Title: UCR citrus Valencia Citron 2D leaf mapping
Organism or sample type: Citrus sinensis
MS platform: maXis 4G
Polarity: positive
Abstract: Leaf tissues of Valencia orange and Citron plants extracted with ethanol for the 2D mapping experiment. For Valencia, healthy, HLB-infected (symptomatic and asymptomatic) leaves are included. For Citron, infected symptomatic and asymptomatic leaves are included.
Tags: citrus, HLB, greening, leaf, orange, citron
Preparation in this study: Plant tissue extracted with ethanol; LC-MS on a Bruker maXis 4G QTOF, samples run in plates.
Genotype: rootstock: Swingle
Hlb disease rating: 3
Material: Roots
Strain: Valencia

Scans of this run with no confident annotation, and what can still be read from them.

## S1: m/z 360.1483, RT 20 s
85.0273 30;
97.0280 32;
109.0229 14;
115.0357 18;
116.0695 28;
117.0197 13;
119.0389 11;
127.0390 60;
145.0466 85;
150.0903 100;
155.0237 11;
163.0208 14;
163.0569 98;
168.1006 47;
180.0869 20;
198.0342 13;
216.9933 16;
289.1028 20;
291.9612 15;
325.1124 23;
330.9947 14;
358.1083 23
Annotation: The ion is C12H26NO11+. A better scan would help confirm this.

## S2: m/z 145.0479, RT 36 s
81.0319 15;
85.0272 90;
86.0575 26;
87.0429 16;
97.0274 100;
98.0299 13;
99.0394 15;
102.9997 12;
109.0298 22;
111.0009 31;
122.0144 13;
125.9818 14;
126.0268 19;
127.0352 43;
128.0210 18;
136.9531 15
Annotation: Mass differences fit NH3 to 128.0210, H2O to 127.0352, C2H4O2 to 85.0272, CH2O2 + H2O to 81.0319. By mass alone: 87.0429 C4H7O2+.

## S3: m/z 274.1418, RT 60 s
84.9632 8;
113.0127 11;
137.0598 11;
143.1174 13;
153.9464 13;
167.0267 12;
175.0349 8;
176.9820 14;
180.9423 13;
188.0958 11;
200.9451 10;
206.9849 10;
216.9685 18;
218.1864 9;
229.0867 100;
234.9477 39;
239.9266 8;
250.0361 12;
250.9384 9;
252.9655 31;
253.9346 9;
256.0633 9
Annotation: The ion is C16H20NO3+. A better scan would help confirm this. Some main peaks are unassigned, so the spectrum may be mixed.

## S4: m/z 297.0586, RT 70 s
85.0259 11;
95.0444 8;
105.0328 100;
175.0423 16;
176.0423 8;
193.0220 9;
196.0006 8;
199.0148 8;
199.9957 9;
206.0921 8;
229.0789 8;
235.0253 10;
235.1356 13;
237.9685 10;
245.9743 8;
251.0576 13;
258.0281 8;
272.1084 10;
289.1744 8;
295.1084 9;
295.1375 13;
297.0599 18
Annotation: Likely formula C13H12O8 ([M+H]+, ion C13H13O8+). A better scan would help confirm this.
Candidates for C13H12O8 [M+H]+, with the chance of each: 2-(2-benzoyloxy-2-oxoethyl)-2-hydroxybutanedioic acid, O=C(O)CC(O)(CC(=O)OC(=O)c1ccccc1)C(=O)O (0.08); 2-benzoyloxypropane-1,2,3-tricarboxylic acid, O=C(O)CC(CC(=O)O)(OC(=O)c1ccccc1)C(=O)O (0.05); none of these (0.87)

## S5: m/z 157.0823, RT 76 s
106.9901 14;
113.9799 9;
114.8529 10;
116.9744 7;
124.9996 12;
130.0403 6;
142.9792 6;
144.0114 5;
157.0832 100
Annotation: Ion formula probably C6H14NaO3+. Another ion of the same compound would help confirm this.

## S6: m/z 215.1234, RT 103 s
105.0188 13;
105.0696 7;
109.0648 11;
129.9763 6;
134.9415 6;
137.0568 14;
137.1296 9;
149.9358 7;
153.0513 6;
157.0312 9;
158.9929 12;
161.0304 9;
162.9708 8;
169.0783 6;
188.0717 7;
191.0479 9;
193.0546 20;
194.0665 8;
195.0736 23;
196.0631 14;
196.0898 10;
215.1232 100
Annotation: No annotation.

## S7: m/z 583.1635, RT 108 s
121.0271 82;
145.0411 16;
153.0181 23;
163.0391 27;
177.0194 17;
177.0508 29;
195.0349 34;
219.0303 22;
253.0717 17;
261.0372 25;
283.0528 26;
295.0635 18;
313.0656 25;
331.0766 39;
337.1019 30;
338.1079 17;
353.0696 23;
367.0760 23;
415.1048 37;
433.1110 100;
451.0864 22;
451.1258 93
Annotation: Likely formula C26H30O15 ([M+H]+, ion C26H31O15+). A better scan would help confirm this.

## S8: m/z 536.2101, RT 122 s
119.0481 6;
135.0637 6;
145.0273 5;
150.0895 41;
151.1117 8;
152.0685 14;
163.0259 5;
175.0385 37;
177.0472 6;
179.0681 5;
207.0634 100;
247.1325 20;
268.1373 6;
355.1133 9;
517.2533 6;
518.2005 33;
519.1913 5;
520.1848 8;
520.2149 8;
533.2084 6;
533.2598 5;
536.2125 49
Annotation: Likely formula C26H33NO11 ([M+H]+, ion C26H34NO11+).
Candidates for C26H33NO11 [M+H]+, with the chance of each: CNCC(O)c1ccc(OC2OC(COC(=O)C=Cc3cc(OC)c(O)c(OC)c3)C(O)C(O)C2O)cc1 (in silico) (0.14); none of these (0.86)

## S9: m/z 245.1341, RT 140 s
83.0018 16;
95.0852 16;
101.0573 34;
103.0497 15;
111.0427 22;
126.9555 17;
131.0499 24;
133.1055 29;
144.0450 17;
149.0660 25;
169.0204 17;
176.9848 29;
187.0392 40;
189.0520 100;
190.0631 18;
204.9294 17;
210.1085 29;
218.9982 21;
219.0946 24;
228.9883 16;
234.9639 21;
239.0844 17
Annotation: By mass alone: 95.0852 C7H11+.

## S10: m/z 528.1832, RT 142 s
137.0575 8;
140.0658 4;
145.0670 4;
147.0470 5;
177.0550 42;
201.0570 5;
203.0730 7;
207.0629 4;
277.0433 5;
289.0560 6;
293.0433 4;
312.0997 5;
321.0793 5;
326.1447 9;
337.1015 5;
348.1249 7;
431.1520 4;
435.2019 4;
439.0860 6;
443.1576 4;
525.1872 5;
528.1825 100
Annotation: Ion formula probably C25H31NNaO10+. Another ion of the same compound would help confirm this.

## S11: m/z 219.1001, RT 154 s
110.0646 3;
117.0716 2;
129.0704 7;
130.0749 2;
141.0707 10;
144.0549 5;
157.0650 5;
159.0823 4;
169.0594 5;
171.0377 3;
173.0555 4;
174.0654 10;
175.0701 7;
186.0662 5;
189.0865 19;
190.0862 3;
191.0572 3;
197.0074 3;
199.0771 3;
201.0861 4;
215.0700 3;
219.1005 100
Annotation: Mass differences fit CH2O to 189.0865, C2H6O to 173.0555. The ion is C13H15O3+. A better scan would help confirm this.

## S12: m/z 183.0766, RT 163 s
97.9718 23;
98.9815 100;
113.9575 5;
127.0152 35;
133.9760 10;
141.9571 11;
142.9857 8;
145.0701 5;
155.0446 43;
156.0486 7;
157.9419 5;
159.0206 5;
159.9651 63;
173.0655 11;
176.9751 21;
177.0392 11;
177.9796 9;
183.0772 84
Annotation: Mass differences fit C2H4 to 155.0446. The ion is C6H16O4P+. A better scan would help confirm this. Some main peaks are unassigned, so the spectrum may be mixed.

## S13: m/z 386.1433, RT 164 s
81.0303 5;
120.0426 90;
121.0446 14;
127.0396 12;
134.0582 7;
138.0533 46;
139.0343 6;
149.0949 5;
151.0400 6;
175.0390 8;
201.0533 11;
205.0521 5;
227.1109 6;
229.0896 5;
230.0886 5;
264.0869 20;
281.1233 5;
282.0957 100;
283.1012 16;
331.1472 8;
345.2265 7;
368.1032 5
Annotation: Likely formula C17H23NO9 ([M+H]+, ion C17H24NO9+). Class: Benzene and substituted derivatives.

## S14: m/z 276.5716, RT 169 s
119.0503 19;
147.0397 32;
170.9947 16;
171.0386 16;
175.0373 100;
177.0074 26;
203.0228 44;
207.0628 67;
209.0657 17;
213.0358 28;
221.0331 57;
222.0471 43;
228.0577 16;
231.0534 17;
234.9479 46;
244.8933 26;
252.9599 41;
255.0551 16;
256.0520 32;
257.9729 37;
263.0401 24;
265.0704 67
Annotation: No annotation.

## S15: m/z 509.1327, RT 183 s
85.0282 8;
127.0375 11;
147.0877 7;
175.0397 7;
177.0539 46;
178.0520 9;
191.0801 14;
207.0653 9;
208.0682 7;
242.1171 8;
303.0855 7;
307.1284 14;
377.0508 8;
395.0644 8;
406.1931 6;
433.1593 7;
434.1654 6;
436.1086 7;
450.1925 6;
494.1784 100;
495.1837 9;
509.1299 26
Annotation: By mass alone: 85.0282 C4H5O2+.

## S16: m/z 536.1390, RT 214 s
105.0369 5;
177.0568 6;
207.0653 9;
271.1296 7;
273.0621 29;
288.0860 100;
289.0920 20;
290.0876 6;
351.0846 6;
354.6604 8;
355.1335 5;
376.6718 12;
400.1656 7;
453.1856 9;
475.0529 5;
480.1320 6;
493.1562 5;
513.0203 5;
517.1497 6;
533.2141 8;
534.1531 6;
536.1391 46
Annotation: Ion formula probably C24H26NO13+.

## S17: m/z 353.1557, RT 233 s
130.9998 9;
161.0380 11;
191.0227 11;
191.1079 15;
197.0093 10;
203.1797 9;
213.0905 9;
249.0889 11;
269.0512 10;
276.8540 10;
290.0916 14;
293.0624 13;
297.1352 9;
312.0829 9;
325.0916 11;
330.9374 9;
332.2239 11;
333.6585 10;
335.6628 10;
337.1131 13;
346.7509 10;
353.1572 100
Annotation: Ion formula probably C16H26NaO7+. A better scan would help confirm this.

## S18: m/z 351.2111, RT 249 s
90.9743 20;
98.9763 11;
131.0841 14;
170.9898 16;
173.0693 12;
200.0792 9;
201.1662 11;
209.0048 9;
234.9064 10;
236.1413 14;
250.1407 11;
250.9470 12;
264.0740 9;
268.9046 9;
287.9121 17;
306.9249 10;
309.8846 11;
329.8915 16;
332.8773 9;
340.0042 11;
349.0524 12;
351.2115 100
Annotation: Ion formula probably C18H32NaO5+. Another ion of the same compound would help confirm this. Some main peaks are unassigned, so the spectrum may be mixed.

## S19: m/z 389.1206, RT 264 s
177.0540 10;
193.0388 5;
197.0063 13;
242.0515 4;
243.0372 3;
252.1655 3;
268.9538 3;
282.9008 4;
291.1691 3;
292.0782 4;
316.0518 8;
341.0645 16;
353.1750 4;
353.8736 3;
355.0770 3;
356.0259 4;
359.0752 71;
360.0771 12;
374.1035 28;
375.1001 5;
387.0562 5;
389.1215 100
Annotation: Likely formula C20H20O8 ([M+H]+, ion C20H21O8+). Class: Flavonoids. A better scan would help confirm this.

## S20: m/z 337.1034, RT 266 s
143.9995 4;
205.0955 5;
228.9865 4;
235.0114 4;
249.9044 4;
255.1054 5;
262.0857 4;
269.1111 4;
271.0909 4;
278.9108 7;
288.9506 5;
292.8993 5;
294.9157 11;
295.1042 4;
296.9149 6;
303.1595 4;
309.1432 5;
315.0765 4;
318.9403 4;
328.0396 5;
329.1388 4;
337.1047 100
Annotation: Ion formula probably C18H18NaO5+. Another ion of the same compound would help confirm this.

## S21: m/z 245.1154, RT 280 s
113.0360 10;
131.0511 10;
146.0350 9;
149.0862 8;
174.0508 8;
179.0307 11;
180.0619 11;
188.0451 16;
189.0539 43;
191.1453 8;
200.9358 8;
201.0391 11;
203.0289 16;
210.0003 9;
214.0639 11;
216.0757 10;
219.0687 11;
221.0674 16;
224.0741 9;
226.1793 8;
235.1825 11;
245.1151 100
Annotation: [M+H]+ of C15H16O3; a weak lead is Osthole, COc1ccc2ccc(=O)oc2c1CC=C(C)C or something close to it.

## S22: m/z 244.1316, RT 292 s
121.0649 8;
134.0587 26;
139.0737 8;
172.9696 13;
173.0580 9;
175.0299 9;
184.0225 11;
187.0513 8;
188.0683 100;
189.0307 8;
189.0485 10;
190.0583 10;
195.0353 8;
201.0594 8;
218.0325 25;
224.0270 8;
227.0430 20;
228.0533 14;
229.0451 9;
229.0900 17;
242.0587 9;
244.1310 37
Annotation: Mass differences fit C4H8 to 188.0683. Likely formula C15H17NO2 ([M+H]+, ion C15H18NO2+). A better scan would help confirm this.
